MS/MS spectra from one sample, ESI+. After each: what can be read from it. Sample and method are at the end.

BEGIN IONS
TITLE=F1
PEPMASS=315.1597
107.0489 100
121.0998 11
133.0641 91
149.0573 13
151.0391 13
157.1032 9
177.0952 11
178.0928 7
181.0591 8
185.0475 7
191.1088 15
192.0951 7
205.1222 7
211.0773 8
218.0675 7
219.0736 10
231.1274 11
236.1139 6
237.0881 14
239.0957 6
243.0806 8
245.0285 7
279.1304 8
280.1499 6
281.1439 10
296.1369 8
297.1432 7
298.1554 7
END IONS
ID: Likely formula C19H22O4 ([M+H]+, ion C19H23O4+). tR 185 s.

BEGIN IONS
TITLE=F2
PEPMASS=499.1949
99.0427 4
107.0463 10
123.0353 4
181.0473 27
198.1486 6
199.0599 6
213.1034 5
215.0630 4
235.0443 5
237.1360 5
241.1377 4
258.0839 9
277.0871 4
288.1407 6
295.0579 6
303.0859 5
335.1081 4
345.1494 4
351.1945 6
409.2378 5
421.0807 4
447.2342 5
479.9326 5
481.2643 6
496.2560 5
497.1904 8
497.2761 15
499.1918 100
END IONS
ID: Best ion formula, uncertain: C25H32NaO9+. This scan alone may not settle the call. tR 185 s.

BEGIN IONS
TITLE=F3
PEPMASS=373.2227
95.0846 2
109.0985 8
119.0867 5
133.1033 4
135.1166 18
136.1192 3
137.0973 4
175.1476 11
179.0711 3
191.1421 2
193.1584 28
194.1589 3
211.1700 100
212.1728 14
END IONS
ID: Mass differences fit C6H10O5 to 211.1700, C6H12O6 to 193.1584. The ion is C19H33O7+. This scan alone may not settle the call. tR 177 s.

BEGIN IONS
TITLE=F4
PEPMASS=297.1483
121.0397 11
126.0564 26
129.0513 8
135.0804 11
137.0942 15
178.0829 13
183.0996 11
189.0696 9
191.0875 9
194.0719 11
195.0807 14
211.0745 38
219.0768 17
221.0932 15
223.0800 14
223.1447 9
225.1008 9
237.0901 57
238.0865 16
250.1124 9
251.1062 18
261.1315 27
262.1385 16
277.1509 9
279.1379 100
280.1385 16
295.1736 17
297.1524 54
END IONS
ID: Mass differences fit H2O to 279.1379, C2H6O to 251.1062. Candidate ion formulas, none certain: C19H21O3+ 0.96. Under C19H21O3+: peaks explained: 279.1379 C19H19O2+, 251.1062 C17H15O2+, 237.0901 C16H13O2+, 211.0745 C14H11O2+. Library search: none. tR 183 s.

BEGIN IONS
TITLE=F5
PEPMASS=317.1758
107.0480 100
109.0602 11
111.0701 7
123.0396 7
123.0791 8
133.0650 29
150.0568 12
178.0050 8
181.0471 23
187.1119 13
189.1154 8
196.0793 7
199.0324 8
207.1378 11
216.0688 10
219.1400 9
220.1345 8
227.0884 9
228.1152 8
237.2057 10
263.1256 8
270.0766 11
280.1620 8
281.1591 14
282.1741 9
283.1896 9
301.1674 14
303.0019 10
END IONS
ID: Likely formula C19H24O4 ([M+H]+, ion C19H25O4+). This scan alone may not settle the call. tR 179 s.

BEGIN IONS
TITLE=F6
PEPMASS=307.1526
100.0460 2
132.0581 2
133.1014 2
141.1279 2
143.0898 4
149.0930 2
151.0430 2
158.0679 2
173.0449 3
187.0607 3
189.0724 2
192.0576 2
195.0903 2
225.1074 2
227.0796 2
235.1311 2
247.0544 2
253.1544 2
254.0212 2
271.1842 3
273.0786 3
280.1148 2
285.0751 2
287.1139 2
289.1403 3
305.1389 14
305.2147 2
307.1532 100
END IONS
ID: Low-mass fragments fit 133.1014 C10H13+. No formula scored well. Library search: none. tR 177 s.

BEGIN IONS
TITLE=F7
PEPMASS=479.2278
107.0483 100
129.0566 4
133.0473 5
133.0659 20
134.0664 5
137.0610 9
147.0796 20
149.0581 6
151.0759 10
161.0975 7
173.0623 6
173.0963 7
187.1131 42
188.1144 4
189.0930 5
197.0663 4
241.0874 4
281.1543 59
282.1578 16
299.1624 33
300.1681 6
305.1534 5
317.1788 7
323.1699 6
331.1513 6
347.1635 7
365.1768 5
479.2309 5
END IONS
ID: Mass differences fit C6H12O6 to 299.1624. Likely formula C25H34O9 ([M+H]+, ion C25H35O9+). This scan alone may not settle the call. tR 180 s.
Ranked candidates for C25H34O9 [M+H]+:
- OCC1OC(OC(CCc2ccc(O)cc2)CC(O)CCc2ccc(O)cc2)C(O)C(O)C1O (0.25)
- OCC1OC(OC(CCCCc2ccc(O)c(O)c2)CCc2ccc(O)cc2)C(O)C(O)C1O (0.09)
- OCC1OC(OC(CCc2ccc(O)cc2)C(O)CCCc2ccc(O)cc2)C(O)C(O)C1O (0.03)
- not listed (0.63)

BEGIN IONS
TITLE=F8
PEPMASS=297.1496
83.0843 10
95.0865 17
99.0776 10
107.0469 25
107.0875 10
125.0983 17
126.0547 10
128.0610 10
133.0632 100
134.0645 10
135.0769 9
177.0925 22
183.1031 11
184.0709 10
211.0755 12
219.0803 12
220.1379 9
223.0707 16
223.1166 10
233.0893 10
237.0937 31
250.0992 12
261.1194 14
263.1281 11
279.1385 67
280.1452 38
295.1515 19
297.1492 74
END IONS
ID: Mass differences fit H2O to 279.1385. The ion is C19H21O3+. This scan alone may not settle the call. tR 184 s.

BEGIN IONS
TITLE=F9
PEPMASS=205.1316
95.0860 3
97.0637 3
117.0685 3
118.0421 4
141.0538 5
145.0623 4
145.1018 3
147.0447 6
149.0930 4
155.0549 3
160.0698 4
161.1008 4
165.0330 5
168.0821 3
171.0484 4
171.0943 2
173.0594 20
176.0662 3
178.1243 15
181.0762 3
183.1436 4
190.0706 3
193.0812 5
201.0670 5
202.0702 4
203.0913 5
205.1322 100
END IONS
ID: The ion is C10H18N2NaO+. This scan alone may not settle the call. tR 179 s.

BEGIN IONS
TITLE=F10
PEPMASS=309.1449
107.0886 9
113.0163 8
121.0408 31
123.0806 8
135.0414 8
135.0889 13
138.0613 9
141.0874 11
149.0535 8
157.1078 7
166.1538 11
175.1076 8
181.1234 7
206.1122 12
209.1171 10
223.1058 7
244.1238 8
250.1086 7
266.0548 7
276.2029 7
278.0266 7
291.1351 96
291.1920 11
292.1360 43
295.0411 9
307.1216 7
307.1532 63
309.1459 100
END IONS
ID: Low-mass fragments fit 157.1078 C6H13N4O+, 123.0806 C8H11O+. No formula scored well. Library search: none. tR 183 s.

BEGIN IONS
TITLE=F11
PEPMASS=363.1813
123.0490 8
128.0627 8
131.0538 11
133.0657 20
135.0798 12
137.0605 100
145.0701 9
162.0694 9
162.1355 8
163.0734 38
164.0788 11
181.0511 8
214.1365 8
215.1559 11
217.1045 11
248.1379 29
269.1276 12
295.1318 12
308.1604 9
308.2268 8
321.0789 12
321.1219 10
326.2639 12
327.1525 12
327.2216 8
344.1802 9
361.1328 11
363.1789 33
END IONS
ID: Assigned ions: 295.1318 C19H19O3+, 135.0798 C9H11O+. Best ion formula, uncertain: C20H27O6+. tR 186 s.

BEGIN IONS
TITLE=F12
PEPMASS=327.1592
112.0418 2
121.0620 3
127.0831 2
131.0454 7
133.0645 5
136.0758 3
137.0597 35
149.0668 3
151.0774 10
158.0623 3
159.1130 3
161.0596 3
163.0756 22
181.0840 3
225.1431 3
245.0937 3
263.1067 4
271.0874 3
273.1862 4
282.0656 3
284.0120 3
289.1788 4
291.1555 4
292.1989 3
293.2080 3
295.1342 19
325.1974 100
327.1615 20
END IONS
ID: The ion is C20H23O4+. This scan alone may not settle the call. tR 185 s.

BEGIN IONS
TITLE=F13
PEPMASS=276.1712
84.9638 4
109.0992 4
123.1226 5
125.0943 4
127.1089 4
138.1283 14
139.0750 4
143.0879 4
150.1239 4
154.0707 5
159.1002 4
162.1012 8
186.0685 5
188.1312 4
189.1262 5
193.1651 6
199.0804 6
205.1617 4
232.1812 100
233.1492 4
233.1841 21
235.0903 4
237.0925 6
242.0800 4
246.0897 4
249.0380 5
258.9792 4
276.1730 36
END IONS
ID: Mass differences fit CO2 to 232.1812. Best ion formula, uncertain: C15H22N3O2+. This scan alone may not settle the call. tR 188 s.

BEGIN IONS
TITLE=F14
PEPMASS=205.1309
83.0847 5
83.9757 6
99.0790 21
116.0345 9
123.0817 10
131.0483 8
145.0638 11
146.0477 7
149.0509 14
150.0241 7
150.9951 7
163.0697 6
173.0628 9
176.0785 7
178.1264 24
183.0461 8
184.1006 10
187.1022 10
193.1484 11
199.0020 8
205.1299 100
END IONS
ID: Best ion formula, uncertain: C10H18N2NaO+. This scan alone may not settle the call. tR 178 s.

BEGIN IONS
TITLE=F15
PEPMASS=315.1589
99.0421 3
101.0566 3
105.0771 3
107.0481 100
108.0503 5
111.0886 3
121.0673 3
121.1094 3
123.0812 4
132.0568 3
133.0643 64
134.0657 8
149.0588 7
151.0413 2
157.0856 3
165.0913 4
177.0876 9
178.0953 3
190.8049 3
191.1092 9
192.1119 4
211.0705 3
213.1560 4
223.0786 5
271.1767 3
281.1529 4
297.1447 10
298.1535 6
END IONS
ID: Likely formula C19H22O4 ([M+H]+, ion C19H23O4+). This scan alone may not settle the call. tR 184 s.

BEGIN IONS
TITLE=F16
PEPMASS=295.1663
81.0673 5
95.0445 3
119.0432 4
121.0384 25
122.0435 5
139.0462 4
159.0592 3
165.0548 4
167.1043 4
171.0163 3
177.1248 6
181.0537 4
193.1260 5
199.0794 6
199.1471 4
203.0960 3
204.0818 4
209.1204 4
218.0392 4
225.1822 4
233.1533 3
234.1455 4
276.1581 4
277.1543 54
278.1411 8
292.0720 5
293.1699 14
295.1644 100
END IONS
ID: Mass differences fit H2O to 277.1543. Best ion formula, uncertain: C15H23N2O4+. This scan alone may not settle the call. tR 181 s.

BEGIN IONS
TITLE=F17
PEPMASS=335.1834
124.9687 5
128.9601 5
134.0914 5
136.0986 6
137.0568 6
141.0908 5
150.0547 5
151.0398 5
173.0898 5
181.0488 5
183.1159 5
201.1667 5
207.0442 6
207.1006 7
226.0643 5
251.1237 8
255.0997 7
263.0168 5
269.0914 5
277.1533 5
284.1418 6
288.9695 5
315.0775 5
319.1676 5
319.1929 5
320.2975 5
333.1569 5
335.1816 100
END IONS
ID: Best ion formula, uncertain: C17H28NaO5+. This scan alone may not settle the call. tR 182 s.

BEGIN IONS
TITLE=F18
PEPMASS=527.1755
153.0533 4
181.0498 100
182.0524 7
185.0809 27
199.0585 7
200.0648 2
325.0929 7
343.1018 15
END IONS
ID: Likely formula C24H30O13 ([M+H]+, ion C24H31O13+). This scan alone may not settle the call. tR 186 s.
Ranked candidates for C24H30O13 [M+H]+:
- COc1cc(C(=O)OCC2OC(Oc3cc(OC)c(OC)c(OC)c3)C(O)C(O)C2O)cc(OC)c1O (0.19)
- COc1cc(OC)c(OC2OC(COC(=O)c3cc(OC)c(O)c(OC)c3)C(O)C(O)C2O)c(OC)c1 (in silico) (0.03)
- not listed (0.78)

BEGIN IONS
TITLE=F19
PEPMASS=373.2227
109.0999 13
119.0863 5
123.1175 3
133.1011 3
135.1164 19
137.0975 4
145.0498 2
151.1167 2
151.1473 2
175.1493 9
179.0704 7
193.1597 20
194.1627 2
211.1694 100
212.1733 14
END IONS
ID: Mass differences fit C6H10O5 to 211.1694, C6H12O6 to 193.1597. Likely formula C19H32O7 ([M+H]+, ion C19H33O7+). This scan alone may not settle the call. tR 178 s.
